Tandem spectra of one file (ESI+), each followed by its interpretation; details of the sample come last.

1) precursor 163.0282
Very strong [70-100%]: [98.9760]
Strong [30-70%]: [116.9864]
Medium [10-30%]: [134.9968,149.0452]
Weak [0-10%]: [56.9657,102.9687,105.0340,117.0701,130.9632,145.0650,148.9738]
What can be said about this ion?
Likely inorganic or metal-containing ion. RT 567 s.

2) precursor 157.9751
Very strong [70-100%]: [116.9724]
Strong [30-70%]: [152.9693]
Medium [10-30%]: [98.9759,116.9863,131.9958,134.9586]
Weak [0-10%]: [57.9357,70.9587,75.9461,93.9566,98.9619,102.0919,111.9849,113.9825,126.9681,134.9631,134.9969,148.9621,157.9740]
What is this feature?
Likely inorganic or metal-containing ion. RT 569 s.

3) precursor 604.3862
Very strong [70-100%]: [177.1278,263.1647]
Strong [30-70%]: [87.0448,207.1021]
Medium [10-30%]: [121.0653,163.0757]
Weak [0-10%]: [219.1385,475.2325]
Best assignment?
Likely Cc1cc(CCC(=O)OCCOCCOCCOC(=O)CCc2cc(C)c(O)c(C(C)(C)C)c2)cc(C(C)(C)C)c1O (C34H50O8, [M+NH4]+). Class: Benzene and substituted derivatives. RT 572 s.
Structure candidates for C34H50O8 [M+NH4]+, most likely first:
73% Cc1cc(CCC(=O)OCCOCCOCCOC(=O)CCc2cc(C)c(O)c(C(C)(C)C)c2)cc(C(C)(C)C)c1O
27% none of these
Annotated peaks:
263.1647 = C16H23O3+
219.1385 = C14H19O2+
207.1021 = C12H15O3+
177.1278 = C12H17O+
163.0757 = C10H11O2+
121.0653 = C8H9O+
87.0448 = C4H7O2+

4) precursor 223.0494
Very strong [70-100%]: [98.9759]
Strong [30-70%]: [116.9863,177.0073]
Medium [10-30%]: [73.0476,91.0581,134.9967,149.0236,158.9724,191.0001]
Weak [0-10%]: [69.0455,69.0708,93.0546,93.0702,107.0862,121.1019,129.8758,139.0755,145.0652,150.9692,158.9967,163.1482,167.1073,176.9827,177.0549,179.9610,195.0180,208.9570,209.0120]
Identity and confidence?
Probably not a sample metabolite as such: calcium adduct ion, CaC6H15O6+. RT 572 s.

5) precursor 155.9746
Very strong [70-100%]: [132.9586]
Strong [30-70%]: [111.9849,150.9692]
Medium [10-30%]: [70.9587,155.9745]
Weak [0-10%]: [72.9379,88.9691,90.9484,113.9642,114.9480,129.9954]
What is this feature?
Likely inorganic or metal-containing ion. RT 573 s.

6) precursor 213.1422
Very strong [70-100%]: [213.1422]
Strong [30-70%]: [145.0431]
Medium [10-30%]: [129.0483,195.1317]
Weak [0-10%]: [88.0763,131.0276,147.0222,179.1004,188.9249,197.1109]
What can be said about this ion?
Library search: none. No confident formula. Neutral losses: H2O to 195.1317. RT 573 s.

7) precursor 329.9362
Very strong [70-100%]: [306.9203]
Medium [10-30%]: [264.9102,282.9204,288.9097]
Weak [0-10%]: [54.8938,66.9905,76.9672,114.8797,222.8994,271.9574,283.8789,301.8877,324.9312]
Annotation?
Likely inorganic or metal-containing ion. RT 573 s.

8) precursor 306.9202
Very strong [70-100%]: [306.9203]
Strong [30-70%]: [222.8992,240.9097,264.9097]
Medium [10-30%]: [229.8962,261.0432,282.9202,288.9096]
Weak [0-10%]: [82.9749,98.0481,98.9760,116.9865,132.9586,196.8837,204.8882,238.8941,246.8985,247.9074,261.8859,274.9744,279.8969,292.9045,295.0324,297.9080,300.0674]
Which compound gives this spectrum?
Likely inorganic or metal-containing ion. RT 574 s.

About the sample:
Mass spectrometer: Q Exactive
Study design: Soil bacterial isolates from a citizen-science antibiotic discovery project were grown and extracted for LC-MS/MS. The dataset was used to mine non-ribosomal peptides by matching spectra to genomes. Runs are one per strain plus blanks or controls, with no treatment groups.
Run type: blank
Dataset: Tiny Earth JGI strains Batch 1
Keywords: Tiny Earth, JGI, Antibiotic Discovery
Repository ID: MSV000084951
